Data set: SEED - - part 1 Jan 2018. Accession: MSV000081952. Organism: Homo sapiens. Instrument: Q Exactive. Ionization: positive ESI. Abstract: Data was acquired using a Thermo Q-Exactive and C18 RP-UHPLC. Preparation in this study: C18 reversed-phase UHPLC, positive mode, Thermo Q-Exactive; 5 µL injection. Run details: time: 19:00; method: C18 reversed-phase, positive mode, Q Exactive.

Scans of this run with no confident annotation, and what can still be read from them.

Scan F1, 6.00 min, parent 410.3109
57.0703 [331] C4H9+
59.0496 [232] C3H7O+
71.0858 [467] C5H11+
83.0856 [147] C6H11+
85.1012 [490] C6H13+
87.0441 [155] C4H7O2+
89.0597 [260] C4H9O2+
103.0389 [999] C4H7O3+
103.0753 [700] C5H11O2+
121.0858 [150] C5H13O3+
131.0703 [97] C6H11O3+
133.0859 [217] C6H13O3+
147.0649 [112] C6H11O4+
147.1011 [69] C7H15O3+
207.1226 [173] C9H19O5+
235.1178 [89]
253.1279 [144] C10H21O7+
393.2853 [161] C20H41O7+ (loss of NH3)
Assignment: [M+NH4]+ of C20H40O7; probably 2-[2-[2-[2-(2-decoxyethoxy)ethoxy]ethoxy]ethoxy]acetic acid, CCCCCCCCCCOCCOCCOCCOCCOCC(=O)O or a near isomer. Class: Carboxylic acids and derivatives. Confidence 0.72.
Structure candidates for C20H40O7 [M+NH4]+, most likely first: 2-[2-[2-[2-(2-decoxyethoxy)ethoxy]ethoxy]ethoxy]acetic acid, CCCCCCCCCCOCCOCCOCCOCCOCC(=O)O 0.72; something else 0.28

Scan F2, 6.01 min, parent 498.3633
57.0704 [258] C4H9+
59.0496 [143] C3H7O+
71.0858 [359] C5H11+
83.0858 [110] C6H11+
85.1013 [464] C6H13+
87.0442 [173] C4H7O2+
89.0596 [257] C4H9O2+
99.1168 [75] C7H15+
103.0390 [999] C4H7O3+
103.0754 [207] C5H11O2+
131.0703 [71] C6H11O3+
133.0860 [239] C6H13O3+
141.1637 [77] C10H21+
147.0648 [98] C6H11O4+
147.1015 [88] C7H15O3+
177.1122 [56] C8H17O4+
235.1161 [58]
273.2419 [59] C16H33O3+
Assignment: Tentatively CCCCCCCCCCOCCOCCOCCOCCOCCOCCOCC(=O)O or a related isomer (C24H48O9, [M+NH4]+). Confidence 0.59.
Structure candidates for C24H48O9 [M+NH4]+, most likely first: CCCCCCCCCCOCCOCCOCCOCCOCCOCCOCC(=O)O 0.59; something else 0.41

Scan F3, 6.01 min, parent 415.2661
119.0851 [21] C9H11+
123.0805 [8]
133.0647 [371] C9H9O+
134.0688 [10]
351.1280 [8]
357.2610 [67] C18H38NaO5+ (loss of C2H2O2)
358.2617 [8]
415.2665 [999] precursor
Assignment: Tentatively 2-[2-[2-[2-(2-decoxyethoxy)ethoxy]ethoxy]ethoxy]acetic acid, CCCCCCCCCCOCCOCCOCCOCCOCC(=O)O or a related isomer (C20H40O7, [M+Na]+). Another ion of the same compound would help confirm this. Confidence 0.59.

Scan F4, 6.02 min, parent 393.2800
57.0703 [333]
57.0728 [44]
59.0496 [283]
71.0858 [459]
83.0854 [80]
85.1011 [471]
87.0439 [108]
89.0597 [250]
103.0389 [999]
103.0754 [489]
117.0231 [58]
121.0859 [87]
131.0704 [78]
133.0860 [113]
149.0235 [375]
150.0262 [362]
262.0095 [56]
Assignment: Low-mass fragments fit 133.0860 C6H13O3+, 131.0704 C6H11O3+, 121.0859 C5H13O3+, 103.0754 C5H11O2+, 103.0389 C4H7O3+, 89.0597 C4H9O2+, 87.0439 C4H7O2+, 85.1011 C6H13+, 83.0854 C6H11+, 71.0858 C5H11+, 59.0496 C3H7O+, 57.0703 C4H9+. Often a marker: 89.0597 (polyethylene glycol unit); isomers are possible. No formula scored well. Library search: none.

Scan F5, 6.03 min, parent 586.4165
57.0704 [201] C4H9+
59.0495 [64] C3H7O+
71.0858 [274] C5H11+
73.0649 [64] C4H9O+
83.0855 [51] C6H11+
85.1013 [341] C6H13+
87.0440 [126] C4H7O2+
89.0597 [254] C4H9O2+
99.1171 [43] C7H15+
103.0389 [999] C4H7O3+
103.0753 [64] C5H11O2+
117.0908 [59] C6H13O2+
133.0861 [163] C6H13O3+
155.0702 [137] C8H11O3+
177.1123 [45] C8H17O4+
235.1164 [49]
Assignment: Tentatively CCCCCCCCCCOCCOCCOCCOCCOCCOCCOCCOCCOCC(=O)O or a related isomer (C28H56O11, [M+NH4]+). Class: Carboxylic acids and derivatives. Confidence 0.69.
Structure candidates for C28H56O11 [M+NH4]+, most likely first: CCCCCCCCCCOCCOCCOCCOCCOCCOCCOCCOCCOCC(=O)O 0.69; something else 0.31

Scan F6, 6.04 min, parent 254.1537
53.9592 [56]
56.9278 [69]
57.0704 [80] C4H9+
71.0858 [71] C5H11+
76.1056 [58]
105.0336 [421] C7H5O+
195.1391 [78]
210.0915 [315] C14H12NO+ (loss of C3H8)
225.1148 [375] C15H15NO+•
232.8332 [65]
254.1537 [999] precursor
Assignment: Tentatively [4-(diethylamino)phenyl]-phenylmethanone, CCN(CC)c1ccc(C(=O)c2ccccc2)cc1 (C17H19NO, [M+H]+). Class: Benzene and substituted derivatives. Confidence 0.55.
Structure candidates for C17H19NO [M+H]+, most likely first: [4-(diethylamino)phenyl]-phenylmethanone, CCN(CC)c1ccc(C(=O)c2ccccc2)cc1 0.55; something else 0.45

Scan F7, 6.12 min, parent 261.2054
51.0115 [35]
57.0704 [541] C4H9+
59.0495 [90] C3H7O+
71.0858 [303] C5H11+
75.0441 [87] C3H7O2+
84.9599 [55]
85.1012 [432] C6H13+
90.9765 [222]
103.0390 [999] C4H7O3+
107.1281 [68]
117.9668 [45]
121.0493 [211] C4H9O4+
211.2338 [56]
Assignment: Tentative composition C14H29O4+. Confidence 0.66.

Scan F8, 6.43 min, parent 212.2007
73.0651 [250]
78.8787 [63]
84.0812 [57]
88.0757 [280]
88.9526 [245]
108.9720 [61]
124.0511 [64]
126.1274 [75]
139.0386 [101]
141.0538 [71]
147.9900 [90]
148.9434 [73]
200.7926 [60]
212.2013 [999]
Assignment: Tentative composition C13H26NO+.

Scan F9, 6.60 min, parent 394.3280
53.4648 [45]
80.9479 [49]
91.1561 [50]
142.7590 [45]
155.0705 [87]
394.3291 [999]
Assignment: The ion is C22H45NNaO3+. Another ion of the same compound would help confirm this.

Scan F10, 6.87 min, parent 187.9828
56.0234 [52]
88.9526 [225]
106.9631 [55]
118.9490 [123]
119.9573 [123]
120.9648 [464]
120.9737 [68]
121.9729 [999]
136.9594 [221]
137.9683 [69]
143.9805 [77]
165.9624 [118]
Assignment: Reads as inorganic or metal-containing ion. Confidence 0.80.

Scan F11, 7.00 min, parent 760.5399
57.0704 [268] C4H9+
59.0495 [65] C3H7O+
71.0859 [388] C5H11+
73.0651 [68] C4H9O+
85.1011 [252] C6H13+
87.0442 [47] C4H7O2+
89.0595 [291] C4H9O2+
99.1168 [47] C7H15+
103.0389 [999] C4H7O3+
103.0752 [72] C5H11O2+
117.0911 [74] C6H13O2+
133.0858 [99] C6H13O3+
147.0641 [60]
177.1114 [47] C8H17O4+
235.1181 [42] C10H19O6+
247.8296 [41]
402.1130 [45]
428.5212 [51]
Assignment: Tentatively CCCCCCCCCCCCCOCCOCCOCCOCCOCCOCCOCCOCCOCCOCCOCCOCC(=O)O or a related isomer (C37H74O14, [M+NH4]+). Class: Carboxylic acids and derivatives. Confidence 0.57.
Structure candidates for C37H74O14 [M+NH4]+, most likely first: CCCCCCCCCCCCCOCCOCCOCCOCCOCCOCCOCCOCCOCCOCCOCCOCC(=O)O 0.57; something else 0.43

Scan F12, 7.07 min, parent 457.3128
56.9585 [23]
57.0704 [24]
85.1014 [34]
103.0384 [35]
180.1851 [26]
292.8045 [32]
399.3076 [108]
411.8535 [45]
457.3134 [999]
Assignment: Low-mass fragments fit 103.0384 C4H7O3+, 85.1014 C6H13+, 57.0704 C4H9+. No formula scored well. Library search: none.

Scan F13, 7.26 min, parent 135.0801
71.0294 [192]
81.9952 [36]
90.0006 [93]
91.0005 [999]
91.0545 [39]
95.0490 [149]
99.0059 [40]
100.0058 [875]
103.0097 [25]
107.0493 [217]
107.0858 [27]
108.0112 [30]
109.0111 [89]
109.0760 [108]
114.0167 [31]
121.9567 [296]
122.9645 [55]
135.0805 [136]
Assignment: Tentative composition C9H11O+. This spectrum alone may not be enough to confirm it. Much of the strong signal is not assigned to this ion.

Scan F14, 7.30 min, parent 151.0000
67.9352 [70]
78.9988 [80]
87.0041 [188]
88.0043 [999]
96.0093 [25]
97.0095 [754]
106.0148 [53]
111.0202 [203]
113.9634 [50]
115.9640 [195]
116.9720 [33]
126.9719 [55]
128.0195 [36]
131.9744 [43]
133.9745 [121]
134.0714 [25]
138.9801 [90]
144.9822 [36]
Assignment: Precursor loses NH3 to 133.9745, H2O + NH3 to 115.9640. No formula scored well. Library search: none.

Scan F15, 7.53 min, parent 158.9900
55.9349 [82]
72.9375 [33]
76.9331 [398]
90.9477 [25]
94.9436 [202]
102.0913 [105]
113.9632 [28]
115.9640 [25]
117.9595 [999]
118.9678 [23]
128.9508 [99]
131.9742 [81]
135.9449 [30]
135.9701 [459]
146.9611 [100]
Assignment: Reads as inorganic or metal-containing ion. Confidence 0.80.

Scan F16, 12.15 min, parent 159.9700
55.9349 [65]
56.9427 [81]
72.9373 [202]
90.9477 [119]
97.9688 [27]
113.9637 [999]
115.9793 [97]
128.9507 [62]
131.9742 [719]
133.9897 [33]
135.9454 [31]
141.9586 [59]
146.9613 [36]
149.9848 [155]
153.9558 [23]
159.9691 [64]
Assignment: Reads as inorganic or metal-containing ion. Confidence 0.80.
